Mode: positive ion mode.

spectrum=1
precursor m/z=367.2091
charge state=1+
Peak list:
59.0495=10 "C3H7O+"
78.8915=5
99.0443=19 "C5H7O2+"
109.0295=5 "C6H5O2+"
127.0391=7 "C6H7O3+"
155.0707=11 "C8H11O3+"
367.2102=100 "C18H32NaO6+ precursor"
ID: Tentative composition C18H32NaO6+. RT 4.0 min.

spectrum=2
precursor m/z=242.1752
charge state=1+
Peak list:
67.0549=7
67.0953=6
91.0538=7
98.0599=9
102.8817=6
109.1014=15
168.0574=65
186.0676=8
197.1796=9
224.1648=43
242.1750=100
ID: Tentative composition C13H24NO3+. RT 4.0 min.

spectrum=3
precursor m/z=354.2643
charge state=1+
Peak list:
67.0546=47 "C5H7+"
76.0396=100 "C2H6NO2+"
79.0545=12 "C6H7+"
81.0702=51 "C6H9+"
83.0859=11 "C6H11+"
93.0700=17 "C7H9+"
95.0857=59 "C7H11+"
107.0858=12 "C8H11+"
109.1013=46 "C8H13+"
121.1012=17 "C9H13+"
123.1167=16 "C9H15+"
135.1179=8 "C10H15+"
196.0439=9
243.2124=8
261.2191=25
279.2307=65 "C18H31O2+ (C2H5NO2 lost)"
308.2595=17 "C19H34NO2+ (CH2O2 lost)"
337.2220=8
354.2663=15 "C20H36NO4+ precursor"
ID: Tentatively the lipid FA 18:2;O amide of glycine (C20H35NO4, [M+H]+). RT 4.1 min.

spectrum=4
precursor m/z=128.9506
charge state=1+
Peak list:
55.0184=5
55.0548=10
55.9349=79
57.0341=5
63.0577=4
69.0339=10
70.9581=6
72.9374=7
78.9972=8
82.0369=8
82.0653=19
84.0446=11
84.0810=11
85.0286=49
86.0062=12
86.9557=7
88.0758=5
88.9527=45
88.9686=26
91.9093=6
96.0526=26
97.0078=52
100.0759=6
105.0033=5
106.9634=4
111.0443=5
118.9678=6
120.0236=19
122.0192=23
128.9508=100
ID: Likely inorganic or metal-containing ion. This scan alone may not settle the call. RT 4.2 min.

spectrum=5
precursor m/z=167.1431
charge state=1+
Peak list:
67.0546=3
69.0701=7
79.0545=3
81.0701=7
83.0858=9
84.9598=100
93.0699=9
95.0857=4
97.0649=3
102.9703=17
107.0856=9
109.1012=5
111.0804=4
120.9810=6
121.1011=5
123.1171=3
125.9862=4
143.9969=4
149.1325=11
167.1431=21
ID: Composition C11H19O+; not identified further. Much of the strong signal is not assigned to this ion. RT 4.2 min.

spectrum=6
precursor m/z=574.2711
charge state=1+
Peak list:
58.0417=6
67.0157=5
70.0653=7
72.0811=6
73.0287=14 "C3H5O2+"
73.0654=6 "C4H9O+"
78.0707=7
81.0339=6 "C5H5O+"
87.0442=33 "C4H7O2+"
89.0599=100 "C4H9O2+"
95.0492=9 "C6H7O+"
99.0442=24 "C5H7O2+"
101.0606=6 "C5H9O2+"
102.0677=26
111.0445=7 "C6H7O2+"
124.0813=8
125.0596=7 "C7H9O2+"
133.0860=39 "C6H13O3+"
134.0880=6
141.0547=11 "C7H9O3+"
148.1558=6
155.0699=72 "C8H11O3+"
177.1114=8 "C8H17O4+"
221.1378=9 "C10H21O5+"
226.0585=6
234.2095=6
442.5305=6
487.9088=7
ID: Tentative composition C23H44NO15+. RT 4.3 min.

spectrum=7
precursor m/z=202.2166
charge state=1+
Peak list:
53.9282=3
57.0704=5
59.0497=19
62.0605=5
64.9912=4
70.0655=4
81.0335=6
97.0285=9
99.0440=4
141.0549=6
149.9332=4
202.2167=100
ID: Composition C12H28NO+; not identified further. RT 4.3 min.

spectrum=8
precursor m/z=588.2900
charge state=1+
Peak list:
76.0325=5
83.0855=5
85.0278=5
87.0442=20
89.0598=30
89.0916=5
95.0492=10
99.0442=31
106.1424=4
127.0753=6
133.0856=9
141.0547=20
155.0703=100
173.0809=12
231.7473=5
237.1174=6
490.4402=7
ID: Small ions: 155.0703 C8H11O3+, 141.0547 C7H9O3+, 127.0753 C7H11O2+, 99.0442 C5H7O2+, 95.0492 C6H7O+, 89.0598 C4H9O2+, 87.0442 C4H7O2+, 83.0855 C6H11+. Formula: undetermined. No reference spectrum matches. RT 4.4 min.

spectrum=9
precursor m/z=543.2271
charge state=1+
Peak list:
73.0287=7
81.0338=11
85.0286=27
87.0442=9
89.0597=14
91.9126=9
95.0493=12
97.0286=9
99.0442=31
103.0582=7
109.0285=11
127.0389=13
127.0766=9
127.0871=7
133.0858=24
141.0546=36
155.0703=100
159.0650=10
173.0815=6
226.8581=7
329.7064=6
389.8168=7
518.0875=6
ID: Small ions: 155.0703 C8H11O3+, 141.0546 C7H9O3+, 127.0871 C6H11N2O+, 127.0389 C6H7O3+, 109.0285 C6H5O2+, 99.0442 C5H7O2+, 97.0286 C5H5O2+, 95.0493 C6H7O+, 89.0597 C4H9O2+, 87.0442 C4H7O2+, 85.0286 C4H5O2+, 81.0338 C5H5O+, 73.0287 C3H5O2+. Formula: undetermined. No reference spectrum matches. RT 4.4 min.

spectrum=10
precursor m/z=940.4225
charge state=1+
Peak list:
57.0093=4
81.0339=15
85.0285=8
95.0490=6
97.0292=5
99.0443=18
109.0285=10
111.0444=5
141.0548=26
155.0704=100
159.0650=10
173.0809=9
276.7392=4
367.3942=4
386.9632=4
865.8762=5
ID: Small ions: 155.0704 C8H11O3+, 141.0548 C7H9O3+, 109.0285 C6H5O2+, 99.0443 C5H7O2+, 85.0285 C4H5O2+, 81.0339 C5H5O+. Formula: undetermined. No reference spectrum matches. RT 4.4 min.

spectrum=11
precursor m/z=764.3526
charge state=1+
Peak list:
81.0338=19 "C5H5O+"
81.0701=5 "C6H9+"
85.0283=7 "C4H5O2+"
89.0596=4 "C4H9O2+"
95.0491=16 "C6H7O+"
97.0647=4 "C6H9O+"
99.0442=21 "C5H7O2+"
109.0283=6 "C6H5O2+"
111.0446=7 "C6H7O2+"
113.0600=4 "C6H9O2+"
116.1542=4
125.0602=5 "C7H9O2+"
127.0754=5 "C7H11O2+"
129.0772=5
141.0547=20 "C7H9O3+"
155.0704=100 "C8H11O3+"
173.0811=16 "C8H13O4+"
196.0445=4 "C5H10NO7+"
275.3240=4
320.0220=5
393.2879=5
469.8607=5
523.4794=4
607.3996=5
ID: C31H58NO20+; most likely C31H54O20 as [M+NH4]+. No structure assigned. RT 4.5 min.

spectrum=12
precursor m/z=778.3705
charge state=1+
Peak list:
81.0336=25 "C5H5O+"
85.0649=4 "C5H9O+"
95.0492=19 "C6H7O+"
99.0439=12 "C5H7O2+"
109.0286=10 "C6H5O2+"
111.0442=11 "C6H7O2+"
115.1103=5
131.0855=5 "C10H11+"
141.0549=22 "C7H9O3+"
155.0705=100 "C8H11O3+"
173.0807=6 "C8H13O4+"
252.0762=6
257.1773=5
294.7352=6
301.1654=5 "C15H25O6+"
405.4046=5
468.3370=6
643.9030=7
ID: Tentative composition C32H60NO20+. RT 4.5 min.

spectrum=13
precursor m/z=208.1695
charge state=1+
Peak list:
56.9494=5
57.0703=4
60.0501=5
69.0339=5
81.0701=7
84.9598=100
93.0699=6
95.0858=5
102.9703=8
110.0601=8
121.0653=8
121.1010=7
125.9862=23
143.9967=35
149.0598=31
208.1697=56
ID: Composition C13H22NO+; not identified further. This scan alone may not settle the call. Much of the strong signal is not assigned to this ion. RT 4.6 min.

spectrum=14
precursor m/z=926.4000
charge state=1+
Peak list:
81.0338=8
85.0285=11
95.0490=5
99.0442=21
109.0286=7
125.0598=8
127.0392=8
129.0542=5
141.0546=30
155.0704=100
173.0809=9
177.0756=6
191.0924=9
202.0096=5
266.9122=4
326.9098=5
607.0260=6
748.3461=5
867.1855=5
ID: Small ions: 155.0704 C8H11O3+, 127.0392 C6H7O3+, 125.0598 C7H9O2+, 109.0286 C6H5O2+, 99.0442 C5H7O2+, 85.0285 C4H5O2+, 81.0338 C5H5O+. Formula: undetermined. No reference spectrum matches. RT 4.7 min.

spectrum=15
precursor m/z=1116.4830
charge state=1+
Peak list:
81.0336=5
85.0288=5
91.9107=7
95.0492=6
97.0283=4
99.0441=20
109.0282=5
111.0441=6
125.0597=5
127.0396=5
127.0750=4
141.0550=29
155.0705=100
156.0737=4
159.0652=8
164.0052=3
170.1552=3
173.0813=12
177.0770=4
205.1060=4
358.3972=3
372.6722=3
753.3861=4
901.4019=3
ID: Small ions: 155.0705 C8H11O3+, 141.0550 C7H9O3+, 127.0396 C6H7O3+, 125.0597 C7H9O2+, 111.0441 C6H7O2+, 99.0441 C5H7O2+, 95.0492 C6H7O+, 85.0288 C4H5O2+, 81.0336 C5H5O+. Formula: undetermined. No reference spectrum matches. RT 4.8 min.

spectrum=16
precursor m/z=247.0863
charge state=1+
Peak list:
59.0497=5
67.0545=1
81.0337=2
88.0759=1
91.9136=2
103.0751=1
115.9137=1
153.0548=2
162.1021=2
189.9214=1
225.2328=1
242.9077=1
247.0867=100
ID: Small ions: 153.0548 C8H9O3+, 88.0759 C4H10NO+, 81.0337 C5H5O+, 67.0545 C5H7+, 59.0497 C3H7O+. Formula: undetermined. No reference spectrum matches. RT 4.8 min.

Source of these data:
Organism or sample type: Homo sapiens
Acquired on: Q Exactive
Preparation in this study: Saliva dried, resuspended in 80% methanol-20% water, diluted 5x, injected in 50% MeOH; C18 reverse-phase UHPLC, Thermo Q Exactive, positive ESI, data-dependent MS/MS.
Extract: 80% methanol
Material: saliva
Time: waking
Data set: SEED - Saliva Dataset
